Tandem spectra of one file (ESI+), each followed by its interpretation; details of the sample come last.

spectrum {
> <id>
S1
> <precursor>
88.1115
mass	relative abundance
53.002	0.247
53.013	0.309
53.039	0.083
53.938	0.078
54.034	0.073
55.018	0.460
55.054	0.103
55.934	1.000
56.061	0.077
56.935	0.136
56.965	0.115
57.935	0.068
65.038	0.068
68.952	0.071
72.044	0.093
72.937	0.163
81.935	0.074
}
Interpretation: Formula: undetermined. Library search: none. RT = 95 s

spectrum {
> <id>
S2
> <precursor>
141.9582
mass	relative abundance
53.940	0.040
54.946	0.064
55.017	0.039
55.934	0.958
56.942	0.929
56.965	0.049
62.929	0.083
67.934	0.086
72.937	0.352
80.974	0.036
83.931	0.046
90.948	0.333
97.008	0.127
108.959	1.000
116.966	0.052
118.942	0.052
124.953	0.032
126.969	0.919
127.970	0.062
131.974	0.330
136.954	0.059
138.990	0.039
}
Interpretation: Likely inorganic or metal-containing ion. (p = 0.80). RT = 31 s

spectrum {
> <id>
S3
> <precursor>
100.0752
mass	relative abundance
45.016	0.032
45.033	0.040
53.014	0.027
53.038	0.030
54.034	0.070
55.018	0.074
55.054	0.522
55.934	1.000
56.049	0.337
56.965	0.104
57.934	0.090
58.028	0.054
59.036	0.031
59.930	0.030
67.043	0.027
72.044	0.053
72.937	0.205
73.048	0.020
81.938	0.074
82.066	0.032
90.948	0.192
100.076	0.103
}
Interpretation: Neutral losses: CH3NO to 55.054. Fragment formulas: 56.049 C3H6N+, 55.054 C4H7+, 55.018 C3H3O+. Likely formula C5H9NO ([M+H]+, ion C5H10NO+). Some main peaks are unassigned, so the spectrum may be mixed. RT = 116 s

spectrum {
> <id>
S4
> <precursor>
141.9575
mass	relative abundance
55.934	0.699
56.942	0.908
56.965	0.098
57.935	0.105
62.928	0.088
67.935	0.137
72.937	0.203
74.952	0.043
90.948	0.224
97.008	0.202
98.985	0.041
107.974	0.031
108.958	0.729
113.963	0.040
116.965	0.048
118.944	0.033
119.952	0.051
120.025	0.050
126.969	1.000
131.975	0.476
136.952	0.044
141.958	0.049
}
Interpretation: Likely inorganic or metal-containing ion. (p = 0.80). RT = 21 s

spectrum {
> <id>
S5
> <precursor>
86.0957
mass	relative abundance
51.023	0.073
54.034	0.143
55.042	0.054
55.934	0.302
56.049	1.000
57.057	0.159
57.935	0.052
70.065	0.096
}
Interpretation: Peaks explained: 70.065 C4H8N+, 56.049 C3H6N+. Ion formula probably C5H12N+. May be an in-source fragment. (p = 0.52). RT = 70 s

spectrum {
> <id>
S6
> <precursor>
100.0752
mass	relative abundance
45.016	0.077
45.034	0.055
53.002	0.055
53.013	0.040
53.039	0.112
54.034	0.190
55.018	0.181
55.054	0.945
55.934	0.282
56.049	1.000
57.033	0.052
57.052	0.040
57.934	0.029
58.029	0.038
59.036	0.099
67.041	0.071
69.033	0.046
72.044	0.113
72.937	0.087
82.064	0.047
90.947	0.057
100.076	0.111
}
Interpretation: Neutral losses: C2H4 to 72.044, CH3NO to 55.054, C2H7N to 55.018, C2H6O to 54.034. Assigned ions: 56.049 C3H6N+, 55.054 C4H7+, 54.034 C3H4N+. Likely formula C5H9NO ([M+H]+, ion C5H10NO+). (p = 0.75). RT = 118 s

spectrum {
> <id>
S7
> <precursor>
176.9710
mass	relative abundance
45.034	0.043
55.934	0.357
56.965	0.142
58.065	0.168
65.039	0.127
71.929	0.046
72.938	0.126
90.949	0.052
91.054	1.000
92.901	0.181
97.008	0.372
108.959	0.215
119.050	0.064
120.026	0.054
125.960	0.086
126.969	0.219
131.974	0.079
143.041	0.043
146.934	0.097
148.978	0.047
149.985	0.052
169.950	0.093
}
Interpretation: Formula: undetermined. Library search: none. RT = 29 s

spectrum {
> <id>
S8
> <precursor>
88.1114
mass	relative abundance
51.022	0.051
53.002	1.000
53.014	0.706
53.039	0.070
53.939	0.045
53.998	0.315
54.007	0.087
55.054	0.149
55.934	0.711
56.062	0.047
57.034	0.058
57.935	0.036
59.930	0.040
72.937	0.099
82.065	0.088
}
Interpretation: Formula: undetermined. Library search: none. RT = 108 s

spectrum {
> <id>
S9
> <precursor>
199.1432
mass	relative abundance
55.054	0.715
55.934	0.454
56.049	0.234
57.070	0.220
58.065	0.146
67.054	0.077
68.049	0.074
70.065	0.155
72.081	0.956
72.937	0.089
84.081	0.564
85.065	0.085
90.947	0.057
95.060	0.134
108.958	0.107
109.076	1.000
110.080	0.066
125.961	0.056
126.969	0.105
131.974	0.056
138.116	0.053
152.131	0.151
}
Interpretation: Main product ions: 109.076 C6H9N2+, 84.081 C5H10N+, 72.081 C4H10N+, 55.054 C4H7+. Likely formula C10H18N2O2 ([M+H]+, ion C10H19N2O2+). (p = 0.71). RT = 103 s

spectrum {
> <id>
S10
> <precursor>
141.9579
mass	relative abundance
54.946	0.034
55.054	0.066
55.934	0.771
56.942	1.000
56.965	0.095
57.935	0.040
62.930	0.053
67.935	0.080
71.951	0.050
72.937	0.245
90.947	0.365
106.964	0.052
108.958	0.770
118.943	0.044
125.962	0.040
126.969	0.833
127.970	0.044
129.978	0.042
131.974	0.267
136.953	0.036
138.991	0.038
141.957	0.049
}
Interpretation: Likely inorganic or metal-containing ion. (p = 0.80). RT = 34 s

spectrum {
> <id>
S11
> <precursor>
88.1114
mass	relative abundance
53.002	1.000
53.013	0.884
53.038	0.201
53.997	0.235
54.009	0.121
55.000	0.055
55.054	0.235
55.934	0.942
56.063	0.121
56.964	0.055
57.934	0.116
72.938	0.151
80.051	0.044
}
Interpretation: Formula: undetermined. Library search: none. RT = 105 s

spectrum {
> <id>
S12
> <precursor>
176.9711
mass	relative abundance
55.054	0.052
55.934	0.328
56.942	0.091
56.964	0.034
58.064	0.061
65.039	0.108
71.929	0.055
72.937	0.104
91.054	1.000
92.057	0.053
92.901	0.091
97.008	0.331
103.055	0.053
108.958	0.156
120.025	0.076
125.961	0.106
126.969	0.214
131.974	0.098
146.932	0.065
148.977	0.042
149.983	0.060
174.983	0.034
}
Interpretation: Formula: undetermined. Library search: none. RT = 30 s

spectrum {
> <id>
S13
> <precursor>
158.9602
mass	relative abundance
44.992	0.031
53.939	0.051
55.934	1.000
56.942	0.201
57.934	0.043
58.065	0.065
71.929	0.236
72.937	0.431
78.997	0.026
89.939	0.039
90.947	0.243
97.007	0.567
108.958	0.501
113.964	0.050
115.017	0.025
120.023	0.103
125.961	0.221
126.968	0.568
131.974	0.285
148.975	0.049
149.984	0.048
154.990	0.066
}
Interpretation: Likely inorganic or metal-containing ion. (p = 0.80). RT = 26 s

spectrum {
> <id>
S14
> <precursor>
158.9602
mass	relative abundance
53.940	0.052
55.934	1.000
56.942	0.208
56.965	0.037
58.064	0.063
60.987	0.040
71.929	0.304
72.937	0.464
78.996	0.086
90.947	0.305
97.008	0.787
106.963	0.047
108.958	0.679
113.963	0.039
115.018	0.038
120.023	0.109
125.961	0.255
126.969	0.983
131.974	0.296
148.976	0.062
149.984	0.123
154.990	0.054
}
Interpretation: Likely inorganic or metal-containing ion. (p = 0.80). RT = 23 s

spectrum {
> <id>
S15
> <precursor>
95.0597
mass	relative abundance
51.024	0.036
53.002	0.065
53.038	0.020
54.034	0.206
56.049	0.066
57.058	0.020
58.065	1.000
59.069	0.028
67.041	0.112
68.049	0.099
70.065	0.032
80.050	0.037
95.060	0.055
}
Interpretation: Peaks explained: 68.049 C4H6N+, 56.049 C3H6N+, 54.034 C3H4N+. Ion formula probably C5H7N2+. Some main peaks are unassigned, so the spectrum may be mixed. RT = 41 s

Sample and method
Sample origin: Scopalina hapalia
Preparation in this study: Lyophilized sponge extracted with CH2Cl2/CH3OH (1:1), nonpolar lipids removed, fractionated by MPLC; UHPLC-HRMS/MS in positive mode on a Bruker instrument.
Sample: method: UHPLC-HRMS/MS positive mode; material: marine sponge; extract: dichloromethane-methanol (1:1) crude extract
Dataset: Scopalina crude extracts
Repository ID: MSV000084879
